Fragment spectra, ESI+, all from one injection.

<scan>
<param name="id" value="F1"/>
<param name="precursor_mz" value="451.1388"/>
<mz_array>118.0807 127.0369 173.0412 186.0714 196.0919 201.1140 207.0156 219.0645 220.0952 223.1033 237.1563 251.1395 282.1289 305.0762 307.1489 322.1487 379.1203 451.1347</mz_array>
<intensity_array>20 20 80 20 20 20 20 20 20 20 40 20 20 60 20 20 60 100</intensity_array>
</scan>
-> Mass differences fit C12H20O10 to 127.0369. No formula scored well. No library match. RT 5.9 min.

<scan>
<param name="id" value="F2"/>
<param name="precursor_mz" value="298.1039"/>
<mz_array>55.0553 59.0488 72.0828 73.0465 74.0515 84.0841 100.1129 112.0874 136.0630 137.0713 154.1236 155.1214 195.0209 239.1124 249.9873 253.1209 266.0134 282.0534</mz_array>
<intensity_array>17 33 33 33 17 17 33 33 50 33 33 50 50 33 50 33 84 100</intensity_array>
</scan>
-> Low-mass fragments fit 100.1129 C6H14N+, 72.0828 C4H10N+, 59.0488 C3H7O+, 55.0553 C4H7+. No formula scored well. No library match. RT 5.9 min.

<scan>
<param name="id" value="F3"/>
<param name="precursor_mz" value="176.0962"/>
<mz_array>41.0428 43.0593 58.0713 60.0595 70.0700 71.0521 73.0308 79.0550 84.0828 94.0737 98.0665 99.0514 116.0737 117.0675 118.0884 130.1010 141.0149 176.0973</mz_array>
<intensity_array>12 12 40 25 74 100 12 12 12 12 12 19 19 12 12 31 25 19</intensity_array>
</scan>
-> Low-mass fragments fit 84.0828 C5H10N+. No formula scored well. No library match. RT 5.8 min.

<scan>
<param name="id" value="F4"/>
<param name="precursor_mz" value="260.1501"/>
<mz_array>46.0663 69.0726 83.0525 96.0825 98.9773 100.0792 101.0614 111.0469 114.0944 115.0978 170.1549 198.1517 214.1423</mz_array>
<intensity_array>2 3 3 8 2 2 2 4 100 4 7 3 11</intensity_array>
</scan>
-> Mass differences fit C6H10O4 to 114.0944. Low-mass fragments fit 96.0825 C6H10N+. No formula scored well. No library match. RT 5.9 min.

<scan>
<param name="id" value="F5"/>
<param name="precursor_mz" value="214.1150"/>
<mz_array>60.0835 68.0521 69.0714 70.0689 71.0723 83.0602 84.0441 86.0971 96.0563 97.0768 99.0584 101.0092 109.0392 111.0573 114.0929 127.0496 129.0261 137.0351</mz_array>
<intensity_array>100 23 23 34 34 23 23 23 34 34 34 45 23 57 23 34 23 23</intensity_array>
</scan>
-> Low-mass fragments fit 86.0971 C5H12N+. Often a marker: 86.0971 (leucine or isoleucine immonium); isomers are possible. No formula scored well. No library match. RT 5.9 min.

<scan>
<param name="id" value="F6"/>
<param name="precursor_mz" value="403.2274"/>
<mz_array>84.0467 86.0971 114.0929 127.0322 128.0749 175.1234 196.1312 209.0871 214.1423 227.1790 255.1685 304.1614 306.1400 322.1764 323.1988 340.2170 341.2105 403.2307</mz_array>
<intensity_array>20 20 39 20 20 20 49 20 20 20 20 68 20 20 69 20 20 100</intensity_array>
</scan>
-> Low-mass fragments fit 86.0971 C5H12N+. Often a marker: 86.0971 (leucine or isoleucine immonium); isomers are possible. No formula scored well. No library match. RT 5.8 min.

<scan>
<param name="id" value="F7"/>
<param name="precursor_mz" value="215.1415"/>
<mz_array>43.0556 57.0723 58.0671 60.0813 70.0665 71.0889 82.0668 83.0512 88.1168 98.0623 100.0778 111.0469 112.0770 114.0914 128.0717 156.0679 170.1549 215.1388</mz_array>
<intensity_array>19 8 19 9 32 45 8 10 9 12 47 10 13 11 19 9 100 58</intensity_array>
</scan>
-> Low-mass fragments fit 100.0778 C5H10NO+, 98.0623 C5H8NO+, 83.0512 C5H7O+, 82.0668 C5H8N+, 70.0665 C4H8N+, 60.0813 C3H10N+, 58.0671 C3H8N+, 43.0556 C3H7+. Often a marker: 70.0665 (proline immonium); isomers are possible. No formula scored well. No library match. RT 5.9 min.

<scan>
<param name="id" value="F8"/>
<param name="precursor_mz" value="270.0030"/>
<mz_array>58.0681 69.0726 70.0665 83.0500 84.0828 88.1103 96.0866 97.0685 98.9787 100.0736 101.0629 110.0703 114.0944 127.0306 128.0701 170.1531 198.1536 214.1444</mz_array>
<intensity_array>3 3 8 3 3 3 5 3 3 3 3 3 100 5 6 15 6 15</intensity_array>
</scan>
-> The ion is C8H9NNaO6S+. Another ion of the same compound would help confirm this. Some main peaks are unassigned, so the spectrum may be mixed. RT 5.9 min.

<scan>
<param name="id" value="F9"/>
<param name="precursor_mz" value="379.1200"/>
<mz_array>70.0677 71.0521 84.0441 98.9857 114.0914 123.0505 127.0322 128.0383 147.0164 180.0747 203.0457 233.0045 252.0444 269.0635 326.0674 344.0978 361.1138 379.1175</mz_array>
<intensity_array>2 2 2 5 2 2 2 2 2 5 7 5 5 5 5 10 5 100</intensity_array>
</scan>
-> Mass differences fit H2O to 361.1138. No formula scored well. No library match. RT 5.9 min.

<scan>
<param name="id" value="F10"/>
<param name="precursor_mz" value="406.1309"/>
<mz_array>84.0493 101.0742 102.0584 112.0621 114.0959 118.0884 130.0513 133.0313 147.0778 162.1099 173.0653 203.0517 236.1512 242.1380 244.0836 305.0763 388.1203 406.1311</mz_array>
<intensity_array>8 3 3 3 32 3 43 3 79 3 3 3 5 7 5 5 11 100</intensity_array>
<assignment>"" "" "" "" "" "C5H12NO2+" "C5H8NO3+" "" "C8H12NaO+" "" "" "" "C10H22NO5+" "C10H21NNaO4+" "C10H14NO6+" "" "" "precursor"</assignment>
</scan>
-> Tentative composition C14H25NNaO11+. The call may need more than this one scan. RT 5.9 min.

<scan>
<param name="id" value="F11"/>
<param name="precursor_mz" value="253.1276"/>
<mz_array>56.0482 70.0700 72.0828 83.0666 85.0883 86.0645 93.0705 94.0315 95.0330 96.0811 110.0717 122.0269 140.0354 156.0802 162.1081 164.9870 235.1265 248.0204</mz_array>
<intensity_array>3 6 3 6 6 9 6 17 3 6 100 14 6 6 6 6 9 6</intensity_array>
<assignment>"" "" "" "" "" "" "C7H9+" "" "" "C6H10N+" "C5H8N3+" "" "C6H6NO3+" "" "" "" "" ""</assignment>
</scan>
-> Tentative composition C11H17N4O3+. Likely class: Carboxylic acids and derivatives. RT 5.9 min.
Ranked candidates for C11H16N4O3 [M+H]+: Histidylproline, NC(Cc1c[nH]cn1)C(=O)N1CCCC1C(=O)O, p=0.19; none of these, p=0.81

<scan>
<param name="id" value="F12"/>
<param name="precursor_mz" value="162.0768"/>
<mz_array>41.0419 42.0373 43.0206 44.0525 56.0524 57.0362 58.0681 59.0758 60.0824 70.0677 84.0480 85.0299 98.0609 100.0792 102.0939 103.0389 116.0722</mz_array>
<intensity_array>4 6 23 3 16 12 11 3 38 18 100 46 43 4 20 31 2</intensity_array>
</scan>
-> Mass differences fit CH2O2 + H2O to 98.0609. Low-mass fragments fit 103.0389 C4H7O3+, 85.0299 C4H5O2+, 60.0824 C3H10N+. Often a marker: 85.0299 (the acylcarnitine marker); isomers are possible. No formula scored well. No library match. RT 5.9 min.

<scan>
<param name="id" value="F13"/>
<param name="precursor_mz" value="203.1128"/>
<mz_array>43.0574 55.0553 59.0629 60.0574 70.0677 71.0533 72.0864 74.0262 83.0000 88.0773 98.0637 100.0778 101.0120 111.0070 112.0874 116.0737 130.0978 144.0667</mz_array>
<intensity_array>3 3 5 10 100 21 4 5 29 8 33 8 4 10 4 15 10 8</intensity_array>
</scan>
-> No formula scored well. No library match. RT 5.9 min.

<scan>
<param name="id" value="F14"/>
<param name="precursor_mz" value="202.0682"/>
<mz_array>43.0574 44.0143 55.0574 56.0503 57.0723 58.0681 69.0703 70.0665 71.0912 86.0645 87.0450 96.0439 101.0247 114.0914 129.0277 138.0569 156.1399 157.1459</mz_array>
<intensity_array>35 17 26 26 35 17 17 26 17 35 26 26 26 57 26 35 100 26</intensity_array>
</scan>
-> Low-mass fragments fit 87.0450 C4H7O2+, 70.0665 C4H8N+, 56.0503 C3H6N+. Often a marker: 70.0665 (proline immonium); isomers are possible. No formula scored well. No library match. RT 5.8 min.

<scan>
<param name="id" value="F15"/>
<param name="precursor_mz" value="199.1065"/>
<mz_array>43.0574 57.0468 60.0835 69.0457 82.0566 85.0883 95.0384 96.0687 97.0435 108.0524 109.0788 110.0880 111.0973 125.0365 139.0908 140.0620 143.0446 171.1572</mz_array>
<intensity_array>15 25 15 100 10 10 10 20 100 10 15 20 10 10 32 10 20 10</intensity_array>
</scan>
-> Mass differences fit C4H8 to 143.0446. No formula scored well. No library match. RT 5.8 min.

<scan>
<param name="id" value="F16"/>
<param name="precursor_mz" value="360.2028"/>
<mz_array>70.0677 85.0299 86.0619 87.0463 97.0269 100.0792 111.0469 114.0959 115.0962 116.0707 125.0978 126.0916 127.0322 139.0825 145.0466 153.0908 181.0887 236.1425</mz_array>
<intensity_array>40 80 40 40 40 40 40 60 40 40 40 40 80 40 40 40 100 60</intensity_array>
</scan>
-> Low-mass fragments fit 116.0707 C5H10NO2+, 86.0619 C4H8NO+, 85.0299 C4H5O2+. No formula scored well. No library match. RT 5.8 min.

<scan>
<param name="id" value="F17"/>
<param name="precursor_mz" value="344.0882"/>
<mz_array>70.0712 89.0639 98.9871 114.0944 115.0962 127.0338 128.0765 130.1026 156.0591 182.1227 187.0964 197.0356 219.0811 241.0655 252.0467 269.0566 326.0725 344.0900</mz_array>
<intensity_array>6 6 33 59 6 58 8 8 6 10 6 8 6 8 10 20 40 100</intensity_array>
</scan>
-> No formula scored well. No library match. RT 5.9 min.

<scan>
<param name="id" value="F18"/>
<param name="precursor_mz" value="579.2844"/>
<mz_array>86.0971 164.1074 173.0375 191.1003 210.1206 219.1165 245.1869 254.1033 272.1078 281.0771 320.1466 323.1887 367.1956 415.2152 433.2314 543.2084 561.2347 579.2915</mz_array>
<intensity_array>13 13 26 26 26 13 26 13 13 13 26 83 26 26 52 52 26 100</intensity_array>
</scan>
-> Mass differences fit C6H10O4 to 433.2314. Low-mass fragments fit 86.0971 C5H12N+. Often a marker: 86.0971 (leucine or isoleucine immonium); isomers are possible. No formula scored well. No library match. RT 5.9 min.

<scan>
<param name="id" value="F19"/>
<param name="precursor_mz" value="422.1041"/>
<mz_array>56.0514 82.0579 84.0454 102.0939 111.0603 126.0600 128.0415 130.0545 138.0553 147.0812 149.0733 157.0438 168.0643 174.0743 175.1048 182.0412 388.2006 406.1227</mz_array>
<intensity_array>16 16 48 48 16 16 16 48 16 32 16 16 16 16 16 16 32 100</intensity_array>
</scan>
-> Low-mass fragments fit 84.0454 C4H6NO+, 56.0514 C3H6N+. Often a marker: 84.0454 (glutamate or glutamine fragment); isomers are possible. No formula scored well. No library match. RT 5.9 min.

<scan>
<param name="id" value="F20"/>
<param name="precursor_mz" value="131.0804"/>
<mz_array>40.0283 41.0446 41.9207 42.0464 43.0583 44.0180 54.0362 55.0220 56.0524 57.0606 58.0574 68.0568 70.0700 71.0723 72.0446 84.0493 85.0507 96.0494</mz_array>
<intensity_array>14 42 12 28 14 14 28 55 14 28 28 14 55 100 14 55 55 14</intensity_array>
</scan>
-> Low-mass fragments fit 72.0446 C3H6NO+. No formula scored well. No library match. RT 5.9 min.

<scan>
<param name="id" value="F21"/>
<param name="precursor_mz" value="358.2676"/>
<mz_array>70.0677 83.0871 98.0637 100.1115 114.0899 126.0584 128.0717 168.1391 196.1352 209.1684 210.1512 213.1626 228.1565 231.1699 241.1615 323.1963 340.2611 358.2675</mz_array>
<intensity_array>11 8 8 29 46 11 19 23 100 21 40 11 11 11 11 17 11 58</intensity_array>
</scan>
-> Mass differences fit H2O to 340.2611. Low-mass fragments fit 100.1115 C6H14N+, 83.0871 C6H11+. No formula scored well. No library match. RT 5.9 min.

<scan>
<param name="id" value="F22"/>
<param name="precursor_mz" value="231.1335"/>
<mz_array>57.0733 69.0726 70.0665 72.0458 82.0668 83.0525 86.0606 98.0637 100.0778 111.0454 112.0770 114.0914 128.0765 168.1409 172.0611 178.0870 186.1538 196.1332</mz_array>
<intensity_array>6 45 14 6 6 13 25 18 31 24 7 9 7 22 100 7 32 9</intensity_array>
<assignment>"" "" "C4H8N+" "C3H6NO+" "C5H8N+" "" "C4H8NO+" "" "C5H10NO+" "C6H7O2+" "C6H10NO+" "C6H12NO+" "" "" "C7H10NO4+" "C10H12NO2+" "" ""</assignment>
</scan>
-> Tentative composition C10H19N2O4+. RT 5.8 min.

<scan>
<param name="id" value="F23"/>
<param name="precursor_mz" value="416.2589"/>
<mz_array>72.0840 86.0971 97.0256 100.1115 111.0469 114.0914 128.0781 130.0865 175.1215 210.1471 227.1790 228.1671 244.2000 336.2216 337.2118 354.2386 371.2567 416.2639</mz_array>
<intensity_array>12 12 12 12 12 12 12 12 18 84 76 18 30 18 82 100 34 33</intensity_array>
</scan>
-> Low-mass fragments fit 100.1115 C6H14N+, 86.0971 C5H12N+. No formula scored well. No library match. RT 5.8 min.

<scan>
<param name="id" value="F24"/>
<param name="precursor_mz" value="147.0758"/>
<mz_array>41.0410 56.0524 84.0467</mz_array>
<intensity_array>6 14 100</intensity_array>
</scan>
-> Tentative composition C5H11N2O3+. The call may need more than this one scan. Some main peaks are unassigned, so the spectrum may be mixed. RT 5.9 min.

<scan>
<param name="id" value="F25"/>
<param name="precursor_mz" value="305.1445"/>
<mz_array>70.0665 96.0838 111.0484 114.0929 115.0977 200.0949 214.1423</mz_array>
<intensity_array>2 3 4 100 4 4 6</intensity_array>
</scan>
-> No formula scored well. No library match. RT 5.9 min.

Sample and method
Species: Haliotis discus hannai
Mass spectrometer: ABI Sciex 5600 TripleTOF
Material: hepatopancreas
Acclimation: 30 °C for 62 days
Method: positive ion mode, HILIC
Treatment: 31 °C acute heat for 3 hours
Sample: heat exposure: group H exposure to 31°C for 3hours; chromatography: HILIC; Acquity UPLC BEH Amide (100 x 2.1mm, 1.7µm)
Study: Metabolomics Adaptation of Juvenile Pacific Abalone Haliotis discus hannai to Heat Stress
